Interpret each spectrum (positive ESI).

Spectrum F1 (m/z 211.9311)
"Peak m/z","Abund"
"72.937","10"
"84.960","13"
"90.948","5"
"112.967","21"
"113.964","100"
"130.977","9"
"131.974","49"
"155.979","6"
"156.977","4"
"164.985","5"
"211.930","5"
Likely inorganic or metal-containing ion. Confidence 0.80. Elutes at 24 s.

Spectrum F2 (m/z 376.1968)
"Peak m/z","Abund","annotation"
"58.061","7",""
"87.044","8","C4H7O2+"
"102.092","8","C5H12NO+"
"103.006","6",""
"116.107","7","C6H14NO+"
"118.086","100","C5H12NO2+"
"123.117","36","C9H15+"
"126.162","6",""
"200.164","33","C11H22NO2+"
"232.929","7",""
"236.150","25","C10H22NO5+"
"254.282","6",""
"348.027","6",""
Likely formula C17H29NO8 ([M+H]+, ion C17H30NO8+). Confidence 0.89. Elutes at 104 s.

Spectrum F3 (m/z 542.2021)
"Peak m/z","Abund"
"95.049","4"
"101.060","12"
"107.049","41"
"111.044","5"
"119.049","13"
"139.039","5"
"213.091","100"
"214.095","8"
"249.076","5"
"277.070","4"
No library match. Ranked ion formulas (unconfirmed): C28H32NO10+, score 0.85. If C28H32NO10+: assigned ions: 277.070 C14H13O6+, 249.076 C13H13O5+, 213.091 C14H13O2+, 139.039 C7H7O3+, 119.049 C8H7O+, 111.044 C6H7O2+, 107.049 C7H7O+, 101.060 C5H9O2+. Elutes at 227 s.

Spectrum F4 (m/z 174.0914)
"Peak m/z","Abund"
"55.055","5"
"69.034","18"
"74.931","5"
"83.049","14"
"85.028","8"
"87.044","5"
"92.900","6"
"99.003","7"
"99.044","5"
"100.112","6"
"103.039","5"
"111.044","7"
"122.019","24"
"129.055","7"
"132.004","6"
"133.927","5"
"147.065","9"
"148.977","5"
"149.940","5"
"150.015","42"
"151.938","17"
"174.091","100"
Tentative composition C11H12NO+. Elutes at 169 s.

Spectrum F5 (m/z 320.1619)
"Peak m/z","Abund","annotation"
"81.070","6","C6H9+"
"100.027","4",""
"120.058","100","C8H8O+•"
"123.117","27","C9H15+"
"146.073","3",""
"223.054","3",""
"237.258","4",""
"267.187","4",""
"320.163","25","C16H22N3O4+ (precursor)"
Tentative composition C16H22N3O4+. A better scan would help confirm this. Confidence 0.53. Elutes at 89 s.
Possible structures for C16H21N3O4 [M+H]+ (probability): 0.31 Phe-Pro-Gly, NC(Cc1ccccc1)C(=O)N1CCCC1C(=O)NCC(=O)O; 0.69 something else

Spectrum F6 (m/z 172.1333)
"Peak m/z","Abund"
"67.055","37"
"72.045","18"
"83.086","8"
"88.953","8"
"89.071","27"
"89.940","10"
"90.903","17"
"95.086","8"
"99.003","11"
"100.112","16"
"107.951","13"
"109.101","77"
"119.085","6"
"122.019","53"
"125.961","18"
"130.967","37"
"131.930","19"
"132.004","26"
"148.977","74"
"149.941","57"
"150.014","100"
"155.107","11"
Tentative composition C9H18NO2+. Some main peaks are unassigned, so the spectrum may be mixed. Elutes at 152 s.

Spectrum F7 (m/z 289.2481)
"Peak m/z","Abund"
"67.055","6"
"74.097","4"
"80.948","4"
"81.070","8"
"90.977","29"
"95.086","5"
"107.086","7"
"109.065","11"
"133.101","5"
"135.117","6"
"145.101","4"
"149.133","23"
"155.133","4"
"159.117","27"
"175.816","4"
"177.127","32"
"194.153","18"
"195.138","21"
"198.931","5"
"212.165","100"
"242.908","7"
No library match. Ranked ion formulas (unconfirmed): C15H33N2O3+, score 0.09. Low-mass fragments fit 81.070 C6H9+, 67.055 C5H7+. Elutes at 171 s.

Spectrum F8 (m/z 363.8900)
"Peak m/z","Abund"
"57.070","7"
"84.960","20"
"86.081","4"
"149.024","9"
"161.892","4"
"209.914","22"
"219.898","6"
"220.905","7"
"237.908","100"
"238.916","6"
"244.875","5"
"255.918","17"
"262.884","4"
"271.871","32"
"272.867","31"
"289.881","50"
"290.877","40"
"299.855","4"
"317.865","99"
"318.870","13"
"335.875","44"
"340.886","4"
Likely inorganic or metal-containing ion. Confidence 0.65. Elutes at 25 s.

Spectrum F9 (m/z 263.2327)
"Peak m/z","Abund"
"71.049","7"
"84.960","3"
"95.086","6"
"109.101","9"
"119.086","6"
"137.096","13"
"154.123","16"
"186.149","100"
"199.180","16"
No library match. Ranked ion formulas (unconfirmed): C13H31N2O3+, score 0.59. The first would be C13H30N2O3 as [M+H]+. If C13H31N2O3+: assigned ions: 199.180 C11H23N2O+, 186.149 C10H20NO2+, 137.096 C9H13O+, 119.086 C9H11+, 109.101 C8H13+, 95.086 C7H11+, 71.049 C4H7O+. Elutes at 152 s.

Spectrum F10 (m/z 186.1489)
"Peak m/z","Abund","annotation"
"55.935","36",""
"67.055","45","C5H7+"
"71.049","59","C4H7O+"
"84.960","60",""
"88.022","18",""
"91.054","22","C7H7+ (C3H13NO2 lost)"
"93.070","31","C7H9+ (C3H11NO2 lost)"
"95.086","71","C7H11+ (C3H9NO2 lost)"
"102.971","16",""
"105.935","22",""
"109.101","90","C8H13+ (C2H7NO2 lost)"
"119.086","48","C9H11+ (CH9NO2 lost)"
"119.975","16",""
"123.946","31",""
"128.951","34",""
"135.946","16",""
"137.096","100","C9H13O+ (CH7NO lost)"
"146.961","25",""
"154.123","37","C9H16NO+ (CH4O lost)"
"163.940","45",""
"181.950","32",""
"186.149","96","C10H20NO2+ (precursor)"
Likely formula C10H19NO2 ([M+H]+, ion C10H20NO2+). Confidence 0.89. Elutes at 152 s.
Possible structures for C10H19NO2 [M+H]+ (probability): 0.47 methyl 2-[1-(aminomethyl)cyclohexyl]acetate, COC(=O)CC1(CN)CCCCC1; 0.53 something else

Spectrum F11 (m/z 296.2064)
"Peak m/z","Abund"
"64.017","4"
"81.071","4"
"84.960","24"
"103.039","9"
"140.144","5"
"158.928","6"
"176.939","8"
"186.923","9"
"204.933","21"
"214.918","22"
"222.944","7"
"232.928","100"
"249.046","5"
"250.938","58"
Likely inorganic or metal-containing ion. Confidence 0.80. Elutes at 110 s.

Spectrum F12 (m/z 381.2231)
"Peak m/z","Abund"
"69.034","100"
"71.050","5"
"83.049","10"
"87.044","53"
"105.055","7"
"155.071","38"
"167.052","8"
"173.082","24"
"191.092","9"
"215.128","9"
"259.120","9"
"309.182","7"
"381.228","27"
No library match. Formula: undetermined. Low-mass fragments fit 173.082 C9H9N4+, 105.055 C4H9O3+, 87.044 C4H7O2+, 83.049 C5H7O+, 71.050 C4H7O+, 69.034 C4H5O+. Elutes at 159 s.

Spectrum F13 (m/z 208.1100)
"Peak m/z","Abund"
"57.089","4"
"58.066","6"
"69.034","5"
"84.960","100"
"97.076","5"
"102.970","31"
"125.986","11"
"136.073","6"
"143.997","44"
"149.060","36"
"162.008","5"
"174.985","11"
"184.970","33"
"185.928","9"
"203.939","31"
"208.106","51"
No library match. Formula: undetermined. Low-mass fragments fit 69.034 C4H5O+, 58.066 C3H8N+. Elutes at 53 s.

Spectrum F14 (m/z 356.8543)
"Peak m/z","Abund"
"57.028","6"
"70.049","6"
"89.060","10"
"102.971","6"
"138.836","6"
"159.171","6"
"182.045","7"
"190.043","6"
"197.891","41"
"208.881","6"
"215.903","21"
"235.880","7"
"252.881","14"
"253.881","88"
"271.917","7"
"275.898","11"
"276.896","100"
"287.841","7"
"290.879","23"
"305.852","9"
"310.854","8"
Likely inorganic or metal-containing ion. Confidence 0.65. Elutes at 25 s.

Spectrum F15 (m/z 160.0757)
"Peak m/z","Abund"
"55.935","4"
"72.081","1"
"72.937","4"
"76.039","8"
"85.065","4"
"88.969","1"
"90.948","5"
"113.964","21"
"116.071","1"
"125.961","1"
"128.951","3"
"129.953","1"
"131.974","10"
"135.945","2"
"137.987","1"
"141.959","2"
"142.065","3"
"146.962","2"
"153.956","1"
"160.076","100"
Likely inorganic or metal-containing ion. Confidence 0.80. Elutes at 139 s.

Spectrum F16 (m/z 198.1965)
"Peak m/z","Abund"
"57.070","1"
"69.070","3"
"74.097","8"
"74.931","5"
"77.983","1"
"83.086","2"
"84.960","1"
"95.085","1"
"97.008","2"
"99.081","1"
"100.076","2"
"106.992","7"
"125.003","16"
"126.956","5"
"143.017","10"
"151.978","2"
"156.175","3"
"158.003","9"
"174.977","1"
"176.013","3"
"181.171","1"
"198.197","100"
Ion formula C11H24N3+; adduct and structure open. A better scan would help confirm this. Elutes at 163 s.

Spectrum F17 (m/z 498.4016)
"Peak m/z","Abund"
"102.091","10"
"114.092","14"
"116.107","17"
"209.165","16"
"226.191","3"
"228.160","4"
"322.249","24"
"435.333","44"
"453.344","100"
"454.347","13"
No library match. Formula: undetermined. Losses from the precursor: C2H7N to 453.344. Low-mass fragments fit 116.107 C6H14NO+, 114.092 C6H12NO+, 102.091 C5H12NO+. Elutes at 125 s.

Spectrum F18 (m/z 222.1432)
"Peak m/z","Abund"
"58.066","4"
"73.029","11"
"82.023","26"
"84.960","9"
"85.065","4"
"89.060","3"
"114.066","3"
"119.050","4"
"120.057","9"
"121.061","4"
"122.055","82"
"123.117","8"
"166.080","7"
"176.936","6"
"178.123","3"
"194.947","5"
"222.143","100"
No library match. Formula: undetermined. Low-mass fragments fit 73.029 C3H5O2+. Elutes at 30 s.

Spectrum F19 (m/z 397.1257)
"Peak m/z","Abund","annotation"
"58.066","10",""
"71.980","7",""
"89.045","7",""
"109.101","8","C8H13+"
"140.143","26",""
"203.019","6","C7H7O7+"
"226.208","8",""
"268.071","62","C14H13NaO4+•"
"366.109","16","C19H19NaO6+•"
"397.127","100","C20H22NaO7+ (precursor)"
Likely formula C20H22O7 ([M+Na]+, ion C20H22NaO7+). This ion alone may not settle the call. Confidence 0.85. Elutes at 129 s.

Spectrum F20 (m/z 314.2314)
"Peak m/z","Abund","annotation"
"67.055","9","C5H7+"
"69.070","11","C5H9+"
"80.948","10",""
"81.070","28","C6H9+"
"95.086","38","C7H11+"
"105.070","9","C8H9+"
"107.086","12","C8H11+"
"109.065","31","C7H9O+"
"119.086","9","C9H11+"
"121.101","9","C9H13+"
"123.080","8","C8H11O+"
"123.117","26","C9H15+"
"149.060","11","C9H9O2+"
"157.101","10","C12H13+"
"159.081","100","C11H11O+"
"160.084","37",""
"163.112","12","C11H15O+"
"182.154","9","C11H20NO+"
"185.096","13",""
"205.159","15","C14H21O+"
"233.154","52","C15H21O2+ (C2H11NO2 lost)"
"251.163","58",""
Tentative composition C17H32NO4+. A better scan would help confirm this. Confidence 0.68. Elutes at 193 s.

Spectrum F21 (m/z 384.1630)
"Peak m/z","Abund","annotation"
"74.097","3",""
"80.948","3",""
"81.070","15","C6H9+"
"102.092","12","C5H12NO+"
"105.071","4",""
"109.102","3",""
"111.081","4",""
"123.117","30","C9H15+"
"183.027","56","C6H8NaO5+"
"202.108","4",""
"215.053","100","C7H12NaO6+"
"216.058","5",""
"305.135","24","C15H22NaO5+ (CH5NO3 lost)"
"337.162","68",""
"384.163","47","C16H27NNaO8+ (precursor)"
Likely formula C16H27NO8 ([M+Na]+, ion C16H27NNaO8+). Confidence 0.72. Elutes at 209 s.

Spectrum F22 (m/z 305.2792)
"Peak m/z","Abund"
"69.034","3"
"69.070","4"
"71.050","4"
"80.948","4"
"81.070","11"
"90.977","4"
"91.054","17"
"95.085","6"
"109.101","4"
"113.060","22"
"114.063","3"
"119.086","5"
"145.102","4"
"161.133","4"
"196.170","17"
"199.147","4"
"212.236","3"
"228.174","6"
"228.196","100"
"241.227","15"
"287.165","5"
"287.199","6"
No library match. Ranked ion formulas (unconfirmed): C16H37N2O3+, score 0.14. Low-mass fragments fit 95.085 C7H11+, 91.054 C7H7+, 81.070 C6H9+. Elutes at 206 s.

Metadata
Source given for the study: environmental samples
MS platform: Q Exactive
Preparation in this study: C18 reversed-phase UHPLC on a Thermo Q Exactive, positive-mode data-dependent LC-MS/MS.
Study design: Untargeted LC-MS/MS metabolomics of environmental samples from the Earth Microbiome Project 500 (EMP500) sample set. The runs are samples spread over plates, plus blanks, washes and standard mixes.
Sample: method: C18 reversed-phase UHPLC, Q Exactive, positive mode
Data set: EMP 500 Metabolomics
Tags: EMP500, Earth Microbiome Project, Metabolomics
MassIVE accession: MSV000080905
